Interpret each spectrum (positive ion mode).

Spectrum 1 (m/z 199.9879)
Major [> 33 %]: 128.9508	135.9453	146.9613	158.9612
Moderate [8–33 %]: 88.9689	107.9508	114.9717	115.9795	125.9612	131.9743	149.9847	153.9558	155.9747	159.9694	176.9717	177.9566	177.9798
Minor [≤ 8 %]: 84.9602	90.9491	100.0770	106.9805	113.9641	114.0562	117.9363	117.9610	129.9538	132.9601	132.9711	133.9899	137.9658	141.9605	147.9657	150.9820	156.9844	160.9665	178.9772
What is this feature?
Likely inorganic or metal-containing ion. tR 481 s.

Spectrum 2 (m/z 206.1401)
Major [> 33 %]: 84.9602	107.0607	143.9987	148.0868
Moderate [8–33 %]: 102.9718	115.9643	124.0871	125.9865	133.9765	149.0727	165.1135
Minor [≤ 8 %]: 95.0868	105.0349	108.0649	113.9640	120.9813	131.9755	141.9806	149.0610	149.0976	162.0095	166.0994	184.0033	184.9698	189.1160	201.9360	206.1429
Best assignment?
Best ion formula, uncertain: C10H16N5+. This scan alone may not settle the call. Much of the strong signal is not assigned to this ion. tR 481 s.

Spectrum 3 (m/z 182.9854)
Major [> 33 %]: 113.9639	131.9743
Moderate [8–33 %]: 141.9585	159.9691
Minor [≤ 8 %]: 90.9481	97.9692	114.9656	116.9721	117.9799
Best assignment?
Likely inorganic or metal-containing ion. tR 482 s.

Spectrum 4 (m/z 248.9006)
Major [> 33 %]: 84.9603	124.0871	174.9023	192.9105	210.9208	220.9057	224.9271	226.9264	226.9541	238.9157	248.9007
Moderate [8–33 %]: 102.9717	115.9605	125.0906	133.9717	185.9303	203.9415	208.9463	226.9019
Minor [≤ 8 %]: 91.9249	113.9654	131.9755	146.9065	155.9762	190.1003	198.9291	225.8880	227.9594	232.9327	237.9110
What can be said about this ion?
Likely inorganic or metal-containing ion. tR 482 s.

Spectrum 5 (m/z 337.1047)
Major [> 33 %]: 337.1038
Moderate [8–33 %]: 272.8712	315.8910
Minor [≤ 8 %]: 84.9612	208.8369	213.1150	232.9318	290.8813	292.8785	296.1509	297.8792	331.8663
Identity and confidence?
Ion formula C18H18NaO5+; adduct and structure open. This ion alone may not settle the call. tR 482 s.

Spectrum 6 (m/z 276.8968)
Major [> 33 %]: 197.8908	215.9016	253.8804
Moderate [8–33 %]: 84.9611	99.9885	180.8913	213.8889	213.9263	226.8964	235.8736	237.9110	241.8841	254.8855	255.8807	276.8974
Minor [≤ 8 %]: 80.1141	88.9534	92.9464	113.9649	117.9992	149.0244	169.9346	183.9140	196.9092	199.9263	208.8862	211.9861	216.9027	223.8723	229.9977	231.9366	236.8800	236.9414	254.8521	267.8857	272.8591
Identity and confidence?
Likely inorganic or metal-containing ion. tR 482 s.

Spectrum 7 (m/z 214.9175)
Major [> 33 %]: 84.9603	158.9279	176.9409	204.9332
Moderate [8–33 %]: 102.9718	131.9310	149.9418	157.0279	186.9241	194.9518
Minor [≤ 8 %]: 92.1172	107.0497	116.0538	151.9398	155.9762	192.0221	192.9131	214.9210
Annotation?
Likely inorganic or metal-containing ion. tR 482 s.

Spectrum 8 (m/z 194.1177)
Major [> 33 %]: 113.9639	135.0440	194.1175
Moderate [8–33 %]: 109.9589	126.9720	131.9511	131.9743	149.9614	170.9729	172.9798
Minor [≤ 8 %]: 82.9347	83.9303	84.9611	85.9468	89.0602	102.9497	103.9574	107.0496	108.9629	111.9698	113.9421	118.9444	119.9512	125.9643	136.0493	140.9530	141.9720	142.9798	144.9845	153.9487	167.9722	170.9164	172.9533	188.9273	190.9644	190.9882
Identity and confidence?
Best ion formula, uncertain: C11H16NO2+. tR 483 s.

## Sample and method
Species: Homo sapiens
Acquired on: Q Exactive
Preparation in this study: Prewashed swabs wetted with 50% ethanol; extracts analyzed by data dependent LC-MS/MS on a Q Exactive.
Material: skin and surface swab
Extract: 50% ethanol swab
Title: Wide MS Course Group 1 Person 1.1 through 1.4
